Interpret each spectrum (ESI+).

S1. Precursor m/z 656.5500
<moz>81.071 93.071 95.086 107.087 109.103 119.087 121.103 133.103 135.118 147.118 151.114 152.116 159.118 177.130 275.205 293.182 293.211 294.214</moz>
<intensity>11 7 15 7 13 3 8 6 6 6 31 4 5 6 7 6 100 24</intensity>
Fragments with one fitting formula: 95.086 C7H11+, 81.071 C6H9+. Formula: undetermined. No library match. RT 370 s.

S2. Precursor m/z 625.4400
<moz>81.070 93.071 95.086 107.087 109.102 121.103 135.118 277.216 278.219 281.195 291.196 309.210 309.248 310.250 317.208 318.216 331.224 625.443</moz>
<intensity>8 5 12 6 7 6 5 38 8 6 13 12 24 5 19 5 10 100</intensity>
Fragments with one fitting formula: 109.102 C8H13+, 95.086 C7H11+, 81.070 C6H9+. Formula: undetermined. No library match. RT 371 s.

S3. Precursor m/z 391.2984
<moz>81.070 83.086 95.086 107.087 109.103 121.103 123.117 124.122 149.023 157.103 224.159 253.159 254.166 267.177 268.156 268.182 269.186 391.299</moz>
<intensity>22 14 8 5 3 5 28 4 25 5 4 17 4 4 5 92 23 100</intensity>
Fragments with one fitting formula: 123.117 C9H15+, 95.086 C7H11+, 83.086 C6H11+, 81.070 C6H9+. Candidate ion formulas, none certain: C28H39O+, score 0.46. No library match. RT 371 s.

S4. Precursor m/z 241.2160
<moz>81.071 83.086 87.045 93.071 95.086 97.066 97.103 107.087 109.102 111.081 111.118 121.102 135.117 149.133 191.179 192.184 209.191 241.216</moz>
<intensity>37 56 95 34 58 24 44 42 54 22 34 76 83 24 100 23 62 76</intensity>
Neutral losses: CH4O to 209.191. Likely formula C15H28O2 ([M+H]+, ion C15H29O2+). Class: Fatty Acyls. (p = 0.71). RT 374 s.

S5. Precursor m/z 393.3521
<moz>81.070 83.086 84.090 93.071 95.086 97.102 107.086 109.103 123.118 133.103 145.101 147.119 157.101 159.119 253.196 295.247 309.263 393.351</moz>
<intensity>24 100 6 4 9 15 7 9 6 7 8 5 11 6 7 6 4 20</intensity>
Tentative composition C29H45+. (p = 0.83). RT 374 s.
Candidates, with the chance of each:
- 7alpha-Hydroxystigmasterol, CCC(C=CC(C)C1CCC2C3C(O)C=C4CC(O)CCC4(C)C3CCC12C)C(C)C as [M+H-2H2O]+: 0.08
- CCC(C=CC(C)C1CCC2C3C=CC4=CC=CCC4(C)C3CCC12C)C(C)C as [M+H]+: 0.05
- CCC(C=CC(C)C1CCC2C3CC=C4CC(O)CC(O)C4(C)C3CCC12C)C(C)C as [M+H-2H2O]+: 0.05
- something else: 0.82

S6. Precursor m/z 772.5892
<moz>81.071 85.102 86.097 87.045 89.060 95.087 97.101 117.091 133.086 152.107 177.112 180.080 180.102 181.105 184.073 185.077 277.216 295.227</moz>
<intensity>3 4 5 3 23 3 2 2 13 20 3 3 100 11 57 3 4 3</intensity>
Fragments with one fitting formula: 133.086 C6H13O3+, 89.060 C4H9O2+, 86.097 C5H12N+. Possible markers: 89.060 (polyethylene glycol unit). Formula: undetermined. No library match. RT 375 s.

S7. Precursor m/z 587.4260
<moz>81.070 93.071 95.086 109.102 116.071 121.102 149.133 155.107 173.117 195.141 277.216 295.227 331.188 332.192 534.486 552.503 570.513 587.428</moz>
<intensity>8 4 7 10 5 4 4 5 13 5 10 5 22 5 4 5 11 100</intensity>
Fragments with one fitting formula: 149.133 C11H17+, 116.071 C5H10NO2+, 109.102 C8H13+, 95.086 C7H11+, 81.070 C6H9+. Formula: undetermined. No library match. RT 377 s.

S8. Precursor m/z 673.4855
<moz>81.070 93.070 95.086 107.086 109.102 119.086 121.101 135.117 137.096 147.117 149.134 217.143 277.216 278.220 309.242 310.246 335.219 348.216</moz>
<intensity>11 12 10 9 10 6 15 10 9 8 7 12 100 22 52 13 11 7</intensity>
Fragments with one fitting formula: 135.117 C10H15+, 121.101 C9H13+, 95.086 C7H11+, 93.070 C7H9+, 81.070 C6H9+. Formula: undetermined. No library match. RT 379 s.

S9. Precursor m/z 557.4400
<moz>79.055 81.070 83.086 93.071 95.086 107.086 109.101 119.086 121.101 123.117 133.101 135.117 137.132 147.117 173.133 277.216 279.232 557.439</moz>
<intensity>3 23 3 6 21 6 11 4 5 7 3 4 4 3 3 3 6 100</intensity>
Tentatively CCCCCCCCCCCCCCCCCCOCCOCCOCCOCCOCCOCCO or a related isomer (C30H62O7, [M+Na]+). Class: Organooxygen compounds. Another ion of the same compound would help confirm this. (p = 0.52). RT 379 s.

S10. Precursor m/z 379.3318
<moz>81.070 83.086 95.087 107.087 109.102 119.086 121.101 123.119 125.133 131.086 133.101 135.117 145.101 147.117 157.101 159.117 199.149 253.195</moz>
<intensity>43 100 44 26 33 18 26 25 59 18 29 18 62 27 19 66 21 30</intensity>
Fragments with one fitting formula: 159.117 C12H15+, 145.101 C11H13+, 125.133 C9H17+, 83.086 C6H11+, 81.070 C6H9+. Candidate ion formulas, none certain: C23H43N2O2+, score 0.47. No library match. RT 382 s.

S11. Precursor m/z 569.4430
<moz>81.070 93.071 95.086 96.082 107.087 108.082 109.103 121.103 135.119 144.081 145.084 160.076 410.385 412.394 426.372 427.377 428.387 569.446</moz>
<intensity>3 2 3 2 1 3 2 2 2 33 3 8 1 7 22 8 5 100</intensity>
Fragments with one fitting formula: 144.081 C10H10N+, 95.086 C7H11+, 81.070 C6H9+. Formula: undetermined. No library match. RT 383 s.

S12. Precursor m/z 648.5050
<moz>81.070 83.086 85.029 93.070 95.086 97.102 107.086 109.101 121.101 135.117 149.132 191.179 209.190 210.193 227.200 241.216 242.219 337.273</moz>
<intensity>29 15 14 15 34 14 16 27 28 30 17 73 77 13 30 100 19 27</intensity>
Fragments with one fitting formula: 135.117 C10H15+, 121.101 C9H13+, 109.101 C8H13+, 95.086 C7H11+, 81.070 C6H9+. Candidate ion formulas, none certain: C35H70NO9+, score 0.74. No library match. RT 385 s.

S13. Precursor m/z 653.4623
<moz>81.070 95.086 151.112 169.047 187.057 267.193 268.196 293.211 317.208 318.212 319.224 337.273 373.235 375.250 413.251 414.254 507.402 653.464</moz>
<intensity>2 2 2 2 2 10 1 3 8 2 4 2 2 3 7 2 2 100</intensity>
Fragments with one fitting formula: 95.086 C7H11+, 81.070 C6H9+. Formula: undetermined. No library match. RT 385 s.

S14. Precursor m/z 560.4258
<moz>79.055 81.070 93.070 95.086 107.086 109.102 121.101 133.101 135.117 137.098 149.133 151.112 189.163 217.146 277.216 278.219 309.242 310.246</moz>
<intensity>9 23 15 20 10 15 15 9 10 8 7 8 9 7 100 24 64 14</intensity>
Fragments with one fitting formula: 121.101 C9H13+, 109.102 C8H13+, 95.086 C7H11+, 93.070 C7H9+, 81.070 C6H9+. Formula: undetermined. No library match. RT 386 s.

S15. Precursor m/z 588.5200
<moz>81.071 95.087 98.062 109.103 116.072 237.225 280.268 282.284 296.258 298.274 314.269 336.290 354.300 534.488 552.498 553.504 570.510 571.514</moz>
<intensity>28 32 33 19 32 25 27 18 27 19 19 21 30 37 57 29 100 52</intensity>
Neutral losses: H2O to 570.510, 3 H2O to 534.488. Composition C34H70NO6+; not identified further. RT 387 s.

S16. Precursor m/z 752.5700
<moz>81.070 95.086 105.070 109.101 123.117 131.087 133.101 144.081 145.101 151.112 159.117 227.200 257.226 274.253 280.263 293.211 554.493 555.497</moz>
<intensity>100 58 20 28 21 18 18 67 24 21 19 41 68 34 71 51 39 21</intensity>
Probably HexCer 37:4;O3, C43H77NO9, as [M+H]+. (p = 0.71). RT 388 s.

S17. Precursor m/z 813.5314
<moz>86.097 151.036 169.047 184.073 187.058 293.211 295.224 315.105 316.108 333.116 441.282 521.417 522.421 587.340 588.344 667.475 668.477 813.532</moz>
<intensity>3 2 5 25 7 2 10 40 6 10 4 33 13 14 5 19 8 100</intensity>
Neutral losses: C6H10O4 to 667.475. Fragments with one fitting formula: 86.097 C5H12N+. Formula: undetermined. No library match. RT 389 s.

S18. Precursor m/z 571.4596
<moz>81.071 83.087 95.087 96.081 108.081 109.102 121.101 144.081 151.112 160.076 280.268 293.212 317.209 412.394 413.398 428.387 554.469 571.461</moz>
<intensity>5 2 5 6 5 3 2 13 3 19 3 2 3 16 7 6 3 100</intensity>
Fragments with one fitting formula: 144.081 C10H10N+, 109.102 C8H13+, 108.081 C7H10N+, 96.081 C6H10N+, 81.071 C6H9+. Formula: undetermined. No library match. RT 389 s.

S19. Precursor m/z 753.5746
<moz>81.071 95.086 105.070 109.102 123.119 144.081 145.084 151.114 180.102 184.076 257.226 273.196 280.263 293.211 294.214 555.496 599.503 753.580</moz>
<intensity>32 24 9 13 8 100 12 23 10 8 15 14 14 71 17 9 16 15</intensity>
Fragments with one fitting formula: 144.081 C10H10N+, 109.102 C8H13+, 105.070 C8H9+, 95.086 C7H11+, 81.071 C6H9+. Formula: undetermined. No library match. RT 394 s.

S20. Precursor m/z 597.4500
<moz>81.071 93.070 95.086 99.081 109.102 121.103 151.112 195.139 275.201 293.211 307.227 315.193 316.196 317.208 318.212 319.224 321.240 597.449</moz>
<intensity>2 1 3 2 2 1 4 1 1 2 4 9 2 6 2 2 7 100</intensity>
Likely formula C36H62O5 ([M+Na]+, ion C36H62NaO5+). Another ion of the same compound would help confirm this. (p = 0.78). RT 396 s.

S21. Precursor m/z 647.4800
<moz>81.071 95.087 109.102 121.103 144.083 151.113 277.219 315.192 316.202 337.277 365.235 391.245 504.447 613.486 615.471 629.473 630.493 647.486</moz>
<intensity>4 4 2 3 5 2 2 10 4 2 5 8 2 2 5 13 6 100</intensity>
Fragments with one fitting formula: 109.102 C8H13+. Formula: undetermined. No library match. RT 397 s.

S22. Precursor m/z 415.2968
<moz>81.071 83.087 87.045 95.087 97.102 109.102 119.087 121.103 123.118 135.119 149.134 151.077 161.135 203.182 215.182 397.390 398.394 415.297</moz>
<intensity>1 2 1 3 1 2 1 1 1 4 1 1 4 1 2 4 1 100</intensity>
Tentative composition C28H40NaO+. Another ion of the same compound would help confirm this. RT 397 s.

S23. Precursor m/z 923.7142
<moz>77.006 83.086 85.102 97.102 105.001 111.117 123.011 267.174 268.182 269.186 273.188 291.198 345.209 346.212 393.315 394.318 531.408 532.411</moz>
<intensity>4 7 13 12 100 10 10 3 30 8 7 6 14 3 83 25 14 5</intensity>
Tentative composition C49H99N2O13+. (p = 0.56). RT 398 s.

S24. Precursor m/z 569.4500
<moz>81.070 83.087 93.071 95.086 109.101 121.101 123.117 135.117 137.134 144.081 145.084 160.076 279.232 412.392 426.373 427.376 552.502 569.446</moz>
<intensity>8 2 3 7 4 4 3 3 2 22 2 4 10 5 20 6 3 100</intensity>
Fragments with one fitting formula: 144.081 C10H10N+, 121.101 C9H13+, 109.101 C8H13+, 95.086 C7H11+, 81.070 C6H9+. Formula: undetermined. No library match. RT 400 s.

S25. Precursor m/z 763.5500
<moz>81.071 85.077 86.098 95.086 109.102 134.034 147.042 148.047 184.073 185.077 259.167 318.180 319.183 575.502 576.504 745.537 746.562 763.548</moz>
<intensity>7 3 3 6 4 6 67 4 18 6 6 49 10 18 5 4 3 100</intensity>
Fragments with one fitting formula: 109.102 C8H13+, 95.086 C7H11+. Formula: undetermined. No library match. RT 404 s.

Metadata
Organism: Zea mays
Instrument: Q-Exactive
Method: Q-Exactive LC-MS/MS
Health: infected
Dataset: 3D-Maize I
MassIVE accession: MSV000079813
